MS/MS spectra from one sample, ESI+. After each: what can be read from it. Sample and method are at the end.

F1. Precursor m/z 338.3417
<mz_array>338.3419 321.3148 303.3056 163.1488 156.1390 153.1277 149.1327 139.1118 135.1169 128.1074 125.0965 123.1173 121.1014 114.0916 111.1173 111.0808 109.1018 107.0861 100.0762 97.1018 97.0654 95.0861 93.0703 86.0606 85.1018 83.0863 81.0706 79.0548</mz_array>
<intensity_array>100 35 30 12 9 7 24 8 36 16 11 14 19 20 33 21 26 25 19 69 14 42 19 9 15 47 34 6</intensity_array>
<ion>"precursor" "" "C22H39+" "C12H19+" "C9H18NO+" "C10H17O+" "C11H17+" "C9H15O+" "C10H15+" "C7H14NO+" "C8H13O+" "C9H15+" "C9H13+" "C6H12NO+" "C8H15+" "C7H11O+" "C8H13+" "C8H11+" "C5H10NO+" "C7H13+" "C6H9O+" "C7H11+" "C7H9+" "C4H8NO+" "C6H13+" "C6H11+" "C6H9+" "C6H7+"</ion>
Best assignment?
C22H44NO+; most likely C22H43NO as [M+H]+. No structure assigned. Likely class: Fatty Acyls. Estimated probability 0.97. Elutes at 735 s.

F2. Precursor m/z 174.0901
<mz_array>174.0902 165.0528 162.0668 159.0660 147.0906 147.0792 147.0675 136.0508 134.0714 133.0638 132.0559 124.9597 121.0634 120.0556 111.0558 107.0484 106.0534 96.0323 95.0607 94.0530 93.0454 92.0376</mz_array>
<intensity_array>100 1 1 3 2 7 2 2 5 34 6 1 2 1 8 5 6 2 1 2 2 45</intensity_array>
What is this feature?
Neutral losses: HCN to 147.0792. By mass alone: 159.0660 C7H11O4+, 134.0714 C7H8N3+, 132.0559 C7H6N3+. Elutes at 729 s.

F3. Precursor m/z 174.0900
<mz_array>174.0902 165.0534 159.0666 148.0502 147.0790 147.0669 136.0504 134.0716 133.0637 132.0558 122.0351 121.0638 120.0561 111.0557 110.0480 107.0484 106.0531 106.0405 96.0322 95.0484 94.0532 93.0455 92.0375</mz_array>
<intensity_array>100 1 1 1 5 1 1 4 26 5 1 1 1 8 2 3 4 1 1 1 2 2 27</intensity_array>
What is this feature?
Neutral losses: HCN to 147.0790. By mass alone: 159.0666 C8H7N4+, 134.0716 C7H8N3+, 132.0558 C7H6N3+. Elutes at 693 s.

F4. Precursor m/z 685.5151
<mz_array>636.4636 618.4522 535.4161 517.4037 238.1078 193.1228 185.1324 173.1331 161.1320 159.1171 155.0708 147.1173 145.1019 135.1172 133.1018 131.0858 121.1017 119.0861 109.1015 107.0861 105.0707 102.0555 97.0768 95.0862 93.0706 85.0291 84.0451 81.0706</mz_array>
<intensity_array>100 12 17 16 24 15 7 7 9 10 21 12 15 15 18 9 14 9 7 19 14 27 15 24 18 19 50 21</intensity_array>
<ion>"C40H62NO5+" "C40H60NO4+" "C36H55O3+" "C31H53N2O4+" "C12H16NO4+" "C12H17O2+" "C14H17+" "C13H17+" "" "C12H15+" "C8H11O3+" "C11H15+" "" "C10H15+" "" "C10H11+" "C9H13+" "C9H11+" "C8H13+" "C8H11+" "C8H9+" "C4H8NO2+" "C5H9N2+" "C7H11+" "C7H9+" "C4H5O2+" "C4H6NO+" "C6H9+"</ion>
What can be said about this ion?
Ion formula probably C41H69N2O6+. Estimated probability 0.50. Elutes at 693 s.

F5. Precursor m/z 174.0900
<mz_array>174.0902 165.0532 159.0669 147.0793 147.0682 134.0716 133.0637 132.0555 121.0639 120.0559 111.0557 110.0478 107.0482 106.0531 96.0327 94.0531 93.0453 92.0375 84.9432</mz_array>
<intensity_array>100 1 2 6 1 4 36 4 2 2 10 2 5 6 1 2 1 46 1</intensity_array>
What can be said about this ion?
Neutral losses: HCN to 147.0793. By mass alone: 134.0716 C7H8N3+. Elutes at 740 s.

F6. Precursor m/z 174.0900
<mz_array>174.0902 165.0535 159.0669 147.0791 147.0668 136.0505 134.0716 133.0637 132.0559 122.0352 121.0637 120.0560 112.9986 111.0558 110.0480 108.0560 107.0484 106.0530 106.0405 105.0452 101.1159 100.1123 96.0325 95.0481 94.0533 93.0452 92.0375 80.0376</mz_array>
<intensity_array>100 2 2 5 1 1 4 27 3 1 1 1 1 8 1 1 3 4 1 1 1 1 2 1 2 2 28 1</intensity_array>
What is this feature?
Neutral losses: HCN to 147.0791. By mass alone: 159.0669 C8H7N4+, 134.0716 C7H8N3+, 132.0559 C7H6N3+. Elutes at 687 s.

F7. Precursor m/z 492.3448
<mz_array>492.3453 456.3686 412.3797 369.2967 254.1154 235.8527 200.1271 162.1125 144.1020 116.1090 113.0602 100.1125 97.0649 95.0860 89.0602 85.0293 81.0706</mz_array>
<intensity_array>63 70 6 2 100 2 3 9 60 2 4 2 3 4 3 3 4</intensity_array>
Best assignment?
Neutral losses: HCl to 456.3686. By mass alone: 144.1020 C7H14NO2+. Elutes at 700 s.

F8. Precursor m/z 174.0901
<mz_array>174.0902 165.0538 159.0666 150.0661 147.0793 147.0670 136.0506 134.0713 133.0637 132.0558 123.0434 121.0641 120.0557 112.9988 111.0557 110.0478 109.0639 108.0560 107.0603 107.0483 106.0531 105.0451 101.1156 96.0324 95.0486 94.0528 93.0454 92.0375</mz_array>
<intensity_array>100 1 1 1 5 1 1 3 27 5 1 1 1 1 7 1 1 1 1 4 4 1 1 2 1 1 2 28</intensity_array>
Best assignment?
Neutral losses: HCN to 147.0793. By mass alone: 134.0713 C7H8N3+, 132.0558 C7H6N3+. Elutes at 699 s.

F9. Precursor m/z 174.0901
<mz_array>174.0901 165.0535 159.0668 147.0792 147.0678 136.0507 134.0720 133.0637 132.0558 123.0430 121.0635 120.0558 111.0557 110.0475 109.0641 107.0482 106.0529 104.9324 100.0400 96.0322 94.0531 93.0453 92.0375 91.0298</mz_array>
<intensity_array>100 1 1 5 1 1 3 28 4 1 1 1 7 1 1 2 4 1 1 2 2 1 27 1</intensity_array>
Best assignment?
Neutral losses: HCN to 147.0792. By mass alone: 134.0720 C7H8N3+, 132.0558 C7H6N3+. Elutes at 713 s.

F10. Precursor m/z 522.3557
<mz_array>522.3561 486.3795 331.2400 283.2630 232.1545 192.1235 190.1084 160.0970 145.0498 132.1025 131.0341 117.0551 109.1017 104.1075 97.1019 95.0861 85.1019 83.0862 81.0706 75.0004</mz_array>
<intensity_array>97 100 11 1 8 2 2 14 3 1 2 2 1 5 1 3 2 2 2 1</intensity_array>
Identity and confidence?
Neutral losses: HCl to 486.3795. By mass alone: 160.0970 C7H14NO3+. Elutes at 698 s.

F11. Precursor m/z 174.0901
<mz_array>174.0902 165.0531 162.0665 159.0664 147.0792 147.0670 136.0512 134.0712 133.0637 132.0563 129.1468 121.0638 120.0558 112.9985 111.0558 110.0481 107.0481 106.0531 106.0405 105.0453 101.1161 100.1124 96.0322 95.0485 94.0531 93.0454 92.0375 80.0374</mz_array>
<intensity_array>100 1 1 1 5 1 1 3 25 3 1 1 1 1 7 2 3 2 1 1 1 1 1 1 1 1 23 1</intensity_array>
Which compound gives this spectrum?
Neutral losses: HCN to 147.0792. By mass alone: 147.0670 C7H7N4+, 134.0712 C7H8N3+, 132.0563 C7H6N3+. Elutes at 707 s.

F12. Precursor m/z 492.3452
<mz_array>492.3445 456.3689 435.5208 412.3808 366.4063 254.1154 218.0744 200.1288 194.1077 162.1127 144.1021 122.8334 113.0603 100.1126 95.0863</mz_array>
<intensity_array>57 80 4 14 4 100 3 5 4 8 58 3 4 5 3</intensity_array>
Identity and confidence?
Neutral losses: HCl to 456.3689, HPO3 to 412.3808. By mass alone: 162.1127 C7H16NO3+, 144.1021 C7H14NO2+, 100.1126 C6H14N+. Elutes at 708 s.

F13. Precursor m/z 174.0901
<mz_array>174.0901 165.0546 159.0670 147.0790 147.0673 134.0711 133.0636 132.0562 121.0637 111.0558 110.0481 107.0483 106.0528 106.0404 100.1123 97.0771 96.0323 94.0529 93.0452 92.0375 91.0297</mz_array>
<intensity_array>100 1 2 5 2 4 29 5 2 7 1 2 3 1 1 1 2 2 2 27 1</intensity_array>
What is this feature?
Neutral losses: HCN to 147.0790. By mass alone: 159.0670 C8H7N4+, 147.0673 C7H7N4+, 132.0562 C7H6N3+. Elutes at 734 s.

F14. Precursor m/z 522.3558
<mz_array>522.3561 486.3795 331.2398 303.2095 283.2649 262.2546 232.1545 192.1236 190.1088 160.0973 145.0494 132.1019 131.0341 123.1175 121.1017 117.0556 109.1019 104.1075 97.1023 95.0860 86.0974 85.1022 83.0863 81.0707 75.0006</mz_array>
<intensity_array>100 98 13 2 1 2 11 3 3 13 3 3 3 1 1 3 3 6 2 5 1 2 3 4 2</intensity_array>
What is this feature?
Neutral losses: HCl to 486.3795. By mass alone: 160.0973 C7H14NO3+, 104.1075 C5H14NO+. Elutes at 721 s.

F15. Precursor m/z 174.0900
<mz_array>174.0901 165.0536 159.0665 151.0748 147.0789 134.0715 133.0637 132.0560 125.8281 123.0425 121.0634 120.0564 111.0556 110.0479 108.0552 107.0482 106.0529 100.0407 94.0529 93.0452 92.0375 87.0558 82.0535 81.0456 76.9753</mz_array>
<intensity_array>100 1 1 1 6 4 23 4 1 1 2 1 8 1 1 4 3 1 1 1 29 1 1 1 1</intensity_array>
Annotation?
Neutral losses: HCN to 147.0789. By mass alone: 134.0715 C7H8N3+, 132.0560 C7H6N3+. Elutes at 718 s.

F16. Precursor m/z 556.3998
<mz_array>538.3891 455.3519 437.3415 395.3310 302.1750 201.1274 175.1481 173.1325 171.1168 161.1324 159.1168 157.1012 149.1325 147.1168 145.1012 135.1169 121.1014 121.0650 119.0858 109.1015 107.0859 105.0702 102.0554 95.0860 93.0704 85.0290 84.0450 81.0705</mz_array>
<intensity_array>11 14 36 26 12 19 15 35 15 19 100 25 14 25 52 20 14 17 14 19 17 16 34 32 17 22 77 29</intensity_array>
<ion>"" "" "" "C28H43O+" "" "C14H17O+" "C13H19+" "C13H17+" "C13H15+" "C12H17+" "C12H15+" "C12H13+" "C11H17+" "C11H15+" "" "C10H15+" "C9H13+" "C8H9O+" "C9H11+" "C8H13+" "C8H11+" "C8H9+" "C4H8NO2+" "C7H11+" "C7H9+" "C4H5O2+" "C4H6NO+" "C6H9+"</ion>
Which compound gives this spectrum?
C34H54NO5+; most likely C34H53NO5 as [M+H]+. No structure assigned. Estimated probability 0.86. Elutes at 693 s.

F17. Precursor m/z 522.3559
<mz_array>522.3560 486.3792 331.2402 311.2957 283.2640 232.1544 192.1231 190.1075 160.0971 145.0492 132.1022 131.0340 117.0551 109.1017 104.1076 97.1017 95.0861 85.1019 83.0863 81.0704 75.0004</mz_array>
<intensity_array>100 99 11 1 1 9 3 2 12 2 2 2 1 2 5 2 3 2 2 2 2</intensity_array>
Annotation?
By mass alone: 160.0971 C7H14NO3+, 104.1076 C5H14NO+. Elutes at 716 s.

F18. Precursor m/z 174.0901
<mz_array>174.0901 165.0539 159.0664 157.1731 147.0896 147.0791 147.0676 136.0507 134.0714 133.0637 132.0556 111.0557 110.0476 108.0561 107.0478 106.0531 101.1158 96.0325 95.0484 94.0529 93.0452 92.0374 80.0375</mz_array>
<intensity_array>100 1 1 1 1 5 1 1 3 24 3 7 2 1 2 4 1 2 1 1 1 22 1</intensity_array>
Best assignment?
Neutral losses: HCN to 147.0791. By mass alone: 134.0714 C7H8N3+, 132.0556 C7H6N3+. Elutes at 724 s.

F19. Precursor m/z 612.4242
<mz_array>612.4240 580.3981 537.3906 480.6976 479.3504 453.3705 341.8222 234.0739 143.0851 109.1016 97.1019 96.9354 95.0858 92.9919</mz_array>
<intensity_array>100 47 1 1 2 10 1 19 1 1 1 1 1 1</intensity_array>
<ion>"precursor" "C34H55NNaO5+" "" "" "C30H48NaO3+" "C29H50NaO2+" "" "C10H13NNaO4+" "" "" "" "" "" ""</ion>
What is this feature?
Ion formula probably C35H59NNaO6+. Estimated probability 0.50. Elutes at 704 s.

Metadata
Source given for the study: environmental samples
MS platform: Q Exactive
Preparation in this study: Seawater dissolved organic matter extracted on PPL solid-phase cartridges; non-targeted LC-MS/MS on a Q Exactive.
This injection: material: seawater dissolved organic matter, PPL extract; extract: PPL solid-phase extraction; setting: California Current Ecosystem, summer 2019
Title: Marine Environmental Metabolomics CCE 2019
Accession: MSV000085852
